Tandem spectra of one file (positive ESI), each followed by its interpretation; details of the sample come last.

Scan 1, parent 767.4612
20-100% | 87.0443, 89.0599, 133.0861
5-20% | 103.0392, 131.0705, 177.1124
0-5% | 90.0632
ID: [M+H]+ of C34H70O18, probably HO-PEG17-OH, OCCOCCOCCOCCOCCOCCOCCOCCOCCOCCOCCOCCOCCOCCOCCOCCOCCO. Likely class: Organooxygen compounds. (p = 0.80). Eluted at 137 s.
Peaks:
87.0443 C4H7O2+
89.0599 C4H9O2+ (piece *CCOCCO)
103.0392 C4H7O3+
131.0705 C6H11O3+
133.0861 C6H13O3+ (piece *CCOCCOCCO)
177.1124 C8H17O4+ (piece *CCOCCOCCOCCO)
Possible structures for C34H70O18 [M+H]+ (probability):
HO-PEG17-OH, OCCOCCOCCOCCOCCOCCOCCOCCOCCOCCOCCOCCOCCOCCOCCOCCOCCO, p=0.80
something else, p=0.20

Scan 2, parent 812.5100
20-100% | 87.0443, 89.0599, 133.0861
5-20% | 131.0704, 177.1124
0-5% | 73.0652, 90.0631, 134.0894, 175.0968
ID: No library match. No formula scored well. Small ions: 89.0599 C4H9O2+, 87.0443 C4H7O2+. Eluted at 138 s.

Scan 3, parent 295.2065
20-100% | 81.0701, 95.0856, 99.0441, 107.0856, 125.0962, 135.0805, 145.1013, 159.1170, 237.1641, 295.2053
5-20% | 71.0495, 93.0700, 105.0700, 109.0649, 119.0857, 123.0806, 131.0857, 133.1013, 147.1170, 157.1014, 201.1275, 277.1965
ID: Best ion formula, uncertain: C21H27O+. (p = 0.71). Eluted at 142 s.
Peaks:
71.0495 C4H7O+
81.0701 C6H9+
93.0700 C7H9+
95.0856 C7H11+
105.0700 C8H9+
107.0856 C8H11+
109.0649 C7H9O+
119.0857 C9H11+
123.0806 C8H11O+
125.0962 C8H13O+
131.0857 C10H11+
133.1013 C10H13+
135.0805 C9H11O+
145.1013 C11H13+
147.1170 C11H15+
157.1014 C12H13+
159.1170 C12H15+
201.1275 C14H17O+
237.1641 C18H21+
277.1965 C21H25+
295.2053 C21H27O+ (precursor)
Possible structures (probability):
CC(=O)C1(O)CCC2C3C=CC4=CC(O)CCC4(C)C3CCC21C as [M+H-2H2O]+, p=0.30
CC(=O)C12OC1CC1C3CCC4=CC(O)CCC4(C)C3CCC12C as [M+H-2H2O]+, p=0.07
dydrogesterone, CC(=O)C1CCC2C3C=CC4=CC(=O)CCC4(C)C3CCC12C as [M+H-H2O]+, p=0.04
something else, p=0.59

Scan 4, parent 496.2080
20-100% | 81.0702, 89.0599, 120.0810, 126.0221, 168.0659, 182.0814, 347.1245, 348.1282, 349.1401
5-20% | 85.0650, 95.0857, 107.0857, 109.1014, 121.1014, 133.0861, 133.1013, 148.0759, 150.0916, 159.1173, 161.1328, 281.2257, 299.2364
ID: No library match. Ranked ion formulas (unconfirmed): C26H30N3O7+ (score 0.10, explains 96%). Small ions: 161.1328 C12H17+, 159.1173 C12H15+, 133.1013 C10H13+, 121.1014 C9H13+, 120.0810 C8H10N+, 109.1014 C8H13+, 107.0857 C8H11+, 95.0857 C7H11+, 89.0599 C4H9O2+, 85.0650 C5H9O+, 81.0702 C6H9+. Eluted at 157 s.

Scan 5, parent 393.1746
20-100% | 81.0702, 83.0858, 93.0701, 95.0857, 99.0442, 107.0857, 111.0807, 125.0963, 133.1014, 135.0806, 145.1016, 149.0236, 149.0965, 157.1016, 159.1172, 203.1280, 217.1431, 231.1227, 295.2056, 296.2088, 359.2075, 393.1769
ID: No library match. Ranked ion formulas (unconfirmed): C21H29O5S+ (score 0.25, explains 91%). Neutral losses: C6H10O5 to 231.1227, C6H8O6 to 217.1431. Small ions: 159.1172 C12H15+, 157.1016 C12H13+, 149.0965 C10H13O+, 145.1016 C11H13+, 133.1014 C10H13+, 111.0807 C7H11O+, 107.0857 C8H11+, 95.0857 C7H11+, 93.0701 C7H9+, 83.0858 C6H11+, 81.0702 C6H9+. Eluted at 157 s.

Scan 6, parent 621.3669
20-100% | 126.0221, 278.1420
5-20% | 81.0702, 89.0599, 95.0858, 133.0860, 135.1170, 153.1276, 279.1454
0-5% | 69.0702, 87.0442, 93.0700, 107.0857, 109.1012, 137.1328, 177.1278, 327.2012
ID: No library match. No formula scored well. Small ions: 135.1170 C10H15+, 95.0858 C7H11+, 89.0599 C4H9O2+, 81.0702 C6H9+. Eluted at 162 s.

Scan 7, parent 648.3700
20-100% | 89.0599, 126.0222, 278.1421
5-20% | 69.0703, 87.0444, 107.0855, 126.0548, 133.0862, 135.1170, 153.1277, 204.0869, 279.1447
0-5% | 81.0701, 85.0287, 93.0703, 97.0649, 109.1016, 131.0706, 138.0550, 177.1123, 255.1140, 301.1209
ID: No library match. No formula scored well. Small ions: 153.1277 C10H17O+, 135.1170 C10H15+, 133.0862 C6H13O3+, 107.0855 C8H11+, 89.0599 C4H9O2+, 87.0444 C4H7O2+, 69.0703 C5H9+. Eluted at 162 s.

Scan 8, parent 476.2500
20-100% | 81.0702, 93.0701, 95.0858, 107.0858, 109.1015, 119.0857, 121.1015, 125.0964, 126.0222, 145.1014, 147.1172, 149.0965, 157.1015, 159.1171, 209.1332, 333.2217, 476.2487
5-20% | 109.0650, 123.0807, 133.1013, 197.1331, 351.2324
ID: Best ion formula, uncertain: C20H39NNaO10+. This ion alone may not settle the call. (p = 0.57). Eluted at 166 s.
Peaks:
81.0702 C6H9+
93.0701 C7H9+
95.0858 C7H11+
107.0858 C8H11+
109.0650 C7H9O+
109.1015 C8H13+
119.0857 C9H11+
121.1015 C9H13+
123.0807 C8H11O+
125.0964 C8H13O+
133.1013 C10H13+
145.1014 C11H13+
147.1172 C11H15+
149.0965 C10H13O+
157.1015 C12H13+
159.1171 C12H15+
197.1331 C15H17+
209.1332 C16H17+
476.2487 C20H39NNaO10+ (precursor)

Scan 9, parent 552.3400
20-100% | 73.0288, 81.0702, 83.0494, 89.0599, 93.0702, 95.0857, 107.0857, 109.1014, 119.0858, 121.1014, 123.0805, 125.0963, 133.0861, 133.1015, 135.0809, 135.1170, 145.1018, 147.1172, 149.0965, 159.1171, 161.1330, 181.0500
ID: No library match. Ranked ion formulas (unconfirmed): C26H50NO11+ (score 0.41, explains 100%). Small ions: 161.1330 C12H17+, 159.1171 C12H15+, 149.0965 C10H13O+, 147.1172 C11H15+, 145.1018 C11H13+, 135.1170 C10H15+, 135.0809 C9H11O+, 133.1015 C10H13+, 121.1014 C9H13+, 119.0858 C9H11+, 109.1014 C8H13+, 107.0857 C8H11+, 95.0857 C7H11+, 93.0702 C7H9+, 89.0599 C4H9O2+, 83.0494 C5H7O+, 81.0702 C6H9+, 73.0288 C3H5O2+. Eluted at 166 s.

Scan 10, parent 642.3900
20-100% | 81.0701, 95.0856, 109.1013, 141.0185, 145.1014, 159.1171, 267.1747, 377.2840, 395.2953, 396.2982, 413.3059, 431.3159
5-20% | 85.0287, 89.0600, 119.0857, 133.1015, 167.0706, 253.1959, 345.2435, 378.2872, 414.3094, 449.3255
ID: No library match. No formula scored well. Small ions: 159.1171 C12H15+, 145.1014 C11H13+, 133.1015 C10H13+, 119.0857 C9H11+, 109.1013 C8H13+, 95.0856 C7H11+, 89.0600 C4H9O2+, 85.0287 C4H5O2+, 81.0701 C6H9+. Eluted at 167 s.

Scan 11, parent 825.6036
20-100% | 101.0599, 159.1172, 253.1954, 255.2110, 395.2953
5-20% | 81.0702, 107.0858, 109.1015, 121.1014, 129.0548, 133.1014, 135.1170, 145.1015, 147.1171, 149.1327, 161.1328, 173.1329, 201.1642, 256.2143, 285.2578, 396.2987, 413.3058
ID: Best ion formula, uncertain: C54H81O6+. (p = 0.63). Eluted at 170 s.
Peaks:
81.0702 C6H9+
101.0599 C5H9O2+
107.0858 C8H11+
109.1015 C8H13+
121.1014 C9H13+
129.0548 C6H9O3+
133.1014 C10H13+
135.1170 C10H15+
145.1015 C11H13+
147.1171 C11H15+
149.1327 C11H17+
159.1172 C12H15+
161.1328 C12H17+
173.1329 C13H17+
201.1642 C15H21+
253.1954 C19H25+
255.2110 C19H27+
285.2578 C21H33+
395.2953 C27H39O2+
413.3058 C27H41O3+

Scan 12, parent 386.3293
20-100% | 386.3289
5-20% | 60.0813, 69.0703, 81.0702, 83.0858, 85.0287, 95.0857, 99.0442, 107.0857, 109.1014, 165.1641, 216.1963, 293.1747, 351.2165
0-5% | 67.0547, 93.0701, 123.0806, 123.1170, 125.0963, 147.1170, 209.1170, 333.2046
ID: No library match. No formula scored well. Small ions: 165.1641 C12H21+, 147.1170 C11H15+, 123.1170 C9H15+, 109.1014 C8H13+, 107.0857 C8H11+, 95.0857 C7H11+, 93.0701 C7H9+, 85.0287 C4H5O2+, 83.0858 C6H11+, 81.0702 C6H9+, 69.0703 C5H9+, 67.0547 C5H7+, 60.0813 C3H10N+. Eluted at 171 s.

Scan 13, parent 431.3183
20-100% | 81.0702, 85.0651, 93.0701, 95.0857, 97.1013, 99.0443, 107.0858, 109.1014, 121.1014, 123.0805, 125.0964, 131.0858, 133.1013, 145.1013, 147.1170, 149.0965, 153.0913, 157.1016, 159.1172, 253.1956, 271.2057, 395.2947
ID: Best ion formula, uncertain: C27H43O4+. (p = 0.56). Eluted at 171 s.
Peaks:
81.0702 C6H9+
85.0651 C5H9O+
93.0701 C7H9+
95.0857 C7H11+
97.1013 C7H13+
99.0443 C5H7O2+
107.0858 C8H11+
109.1014 C8H13+
121.1014 C9H13+
123.0805 C8H11O+
125.0964 C8H13O+
131.0858 C10H11+
133.1013 C10H13+
145.1013 C11H13+
147.1170 C11H15+
149.0965 C10H13O+
153.0913 C9H13O2+
157.1016 C12H13+
159.1172 C12H15+
253.1956 C19H25+
271.2057 C19H27O+
395.2947 C27H39O2+

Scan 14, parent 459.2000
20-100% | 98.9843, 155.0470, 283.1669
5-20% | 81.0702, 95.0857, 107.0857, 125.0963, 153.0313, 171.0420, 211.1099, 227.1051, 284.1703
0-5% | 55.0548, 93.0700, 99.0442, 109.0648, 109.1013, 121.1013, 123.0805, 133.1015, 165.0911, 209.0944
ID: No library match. Ranked ion formulas (unconfirmed): C18H36O11P+ (score 0.32, explains 97%); C23H32NaO8+ (score 0.08, explains 97%). Neutral losses: C6H8O6 to 283.1669. Small ions: 107.0857 C8H11+, 95.0857 C7H11+, 81.0702 C6H9+. Eluted at 171 s.

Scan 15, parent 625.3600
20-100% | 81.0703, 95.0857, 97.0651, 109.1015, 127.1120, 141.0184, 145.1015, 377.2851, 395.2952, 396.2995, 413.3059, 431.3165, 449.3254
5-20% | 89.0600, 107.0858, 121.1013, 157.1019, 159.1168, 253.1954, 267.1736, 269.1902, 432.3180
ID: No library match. No formula scored well. Neutral losses: C6H8O6 to 449.3254. Small ions: 159.1168 C12H15+, 157.1019 C12H13+, 145.1015 C11H13+, 121.1013 C9H13+, 109.1015 C8H13+, 107.0858 C8H11+, 97.0651 C6H9O+, 95.0857 C7H11+, 89.0600 C4H9O2+, 81.0703 C6H9+. Eluted at 172 s.

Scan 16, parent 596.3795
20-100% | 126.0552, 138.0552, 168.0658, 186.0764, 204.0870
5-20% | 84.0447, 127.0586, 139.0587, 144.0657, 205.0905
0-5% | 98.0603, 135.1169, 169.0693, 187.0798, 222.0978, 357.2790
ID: Tentatively CC(=O)NC1C(OC2CC3C4CCC(C(C)CCC(=O)O)C4(C)CCC3C3(C)CCC(O)CC23)OC(CO)C(O)C1O or a related isomer (C32H53NO9, [M+H]+). Likely class: Steroids and steroid derivatives. (p = 0.52). Eluted at 174 s.
Peaks:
84.0447 C4H6NO+
126.0552 C6H8NO2+
138.0552 C7H8NO2+
144.0657 C6H10NO3+
168.0658 C8H10NO3+
186.0764 C8H12NO4+
204.0870 C8H14NO5+
Possible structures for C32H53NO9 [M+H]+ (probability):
CC(=O)NC1C(OC2CC3C4CCC(C(C)CCC(=O)O)C4(C)CCC3C3(C)CCC(O)CC23)OC(CO)C(O)C1O, p=0.11
CC(=O)NC1C(OC2CCC3(C)C(C2)CC(O)C2C3CCC3(C)C(C(C)CCC(=O)O)CCC23)OC(CO)C(O)C1O, p=0.08
CC(=O)NC1C(OC2CC3CC(O)CCC3(C)C3CCC4(C)C(C(C)CCC(=O)O)CCC4C23)OC(CO)C(O)C1O, p=0.05
CC(=O)NC1C(OC2CCC3(C)C(CCC4C3CC(O)C3(C)C(C(C)CCC(=O)O)CCC43)C2)OC(CO)C(O)C1O, p=0.05
CC(=O)NC1C(OC2CCC3(C)C(C2)C(O)CC2C4CCC(C(C)CCC(=O)O)C4(C)CCC23)OC(CO)C(O)C1O, p=0.04
something else, p=0.67

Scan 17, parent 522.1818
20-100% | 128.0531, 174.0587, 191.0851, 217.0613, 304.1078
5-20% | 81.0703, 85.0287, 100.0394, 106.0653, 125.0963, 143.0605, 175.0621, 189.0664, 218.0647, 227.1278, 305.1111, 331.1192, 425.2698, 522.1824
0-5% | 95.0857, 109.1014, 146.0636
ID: Ion C26H28N5O5S+, likely [M+H]+ of C26H27N5O5S; structure open. This scan alone may not settle the call. (p = 0.84). Eluted at 180 s.
Peaks:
81.0703 C6H9+
85.0287 C4H5O2+
95.0857 C7H11+
100.0394 C4H6NO2+
106.0653 C7H8N+
109.1014 C8H13+
125.0963 C8H13O+
128.0531 C6H10NS+
143.0605 C9H7N2+
146.0636 C6H12NOS+
174.0587 C7H12NO2S+
189.0664 C10H9N2O2+
227.1278 C12H19O4+
331.1192 C19H15N4O2+
522.1824 C26H28N5O5S+ (precursor)

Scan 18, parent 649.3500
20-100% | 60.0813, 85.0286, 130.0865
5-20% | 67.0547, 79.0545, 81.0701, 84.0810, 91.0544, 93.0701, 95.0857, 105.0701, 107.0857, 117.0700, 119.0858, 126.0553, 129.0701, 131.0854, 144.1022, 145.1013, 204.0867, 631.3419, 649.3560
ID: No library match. Ranked ion formulas (unconfirmed): C37H49N2O8+ (score 0.27, explains 100%). Neutral losses: H2O to 631.3419. Small ions: 145.1013 C11H13+, 144.1022 C7H14NO2+, 131.0854 C10H11+, 129.0701 C10H9+, 126.0553 C6H8NO2+, 119.0858 C9H11+, 117.0700 C9H9+, 107.0857 C8H11+, 105.0701 C8H9+, 95.0857 C7H11+, 93.0701 C7H9+, 91.0544 C7H7+, 85.0286 C4H5O2+, 84.0810 C5H10N+, 81.0701 C6H9+, 79.0545 C6H7+, 67.0547 C5H7+, 60.0813 C3H10N+. Eluted at 186 s.

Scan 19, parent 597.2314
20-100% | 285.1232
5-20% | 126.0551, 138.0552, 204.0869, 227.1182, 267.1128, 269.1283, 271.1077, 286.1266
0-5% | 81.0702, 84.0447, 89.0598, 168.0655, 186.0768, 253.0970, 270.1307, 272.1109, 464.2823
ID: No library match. Ranked ion formulas (unconfirmed): C27H37N2O13+ (score 0.14, explains 97%). Eluted at 187 s.

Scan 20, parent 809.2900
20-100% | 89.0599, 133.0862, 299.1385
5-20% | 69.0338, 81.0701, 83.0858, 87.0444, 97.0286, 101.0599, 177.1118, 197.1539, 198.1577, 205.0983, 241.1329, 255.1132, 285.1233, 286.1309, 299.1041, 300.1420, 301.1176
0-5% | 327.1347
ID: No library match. No formula scored well. Small ions: 89.0599 C4H9O2+, 87.0444 C4H7O2+, 83.0858 C6H11+, 81.0701 C6H9+, 69.0338 C4H5O+. Eluted at 187 s.

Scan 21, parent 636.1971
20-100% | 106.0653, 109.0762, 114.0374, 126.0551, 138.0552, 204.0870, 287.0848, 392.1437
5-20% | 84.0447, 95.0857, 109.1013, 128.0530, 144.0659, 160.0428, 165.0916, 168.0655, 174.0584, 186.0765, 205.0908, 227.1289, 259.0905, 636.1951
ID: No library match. No formula scored well. Small ions: 144.0659 C6H10NO3+, 109.1013 C8H13+, 109.0762 C6H9N2+, 106.0653 C7H8N+, 95.0857 C7H11+, 84.0447 C4H6NO+. Eluted at 188 s.

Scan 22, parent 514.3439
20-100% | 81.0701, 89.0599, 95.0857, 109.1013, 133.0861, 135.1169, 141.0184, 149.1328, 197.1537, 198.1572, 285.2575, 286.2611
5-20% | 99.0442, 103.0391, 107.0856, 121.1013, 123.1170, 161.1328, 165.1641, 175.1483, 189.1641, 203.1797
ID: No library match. No formula scored well. Small ions: 165.1641 C12H21+, 161.1328 C12H17+, 149.1328 C11H17+, 135.1169 C10H15+, 123.1170 C9H15+, 121.1013 C9H13+, 109.1013 C8H13+, 107.0856 C8H11+, 103.0391 C4H7O3+, 95.0857 C7H11+, 89.0599 C4H9O2+, 81.0701 C6H9+. Eluted at 192 s.

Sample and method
Species: Homo sapiens
MS platform: Q Exactive
Method: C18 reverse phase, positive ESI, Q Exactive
Time: day 4
Material: feces
Extract: ethanol-water (9:1)
MassIVE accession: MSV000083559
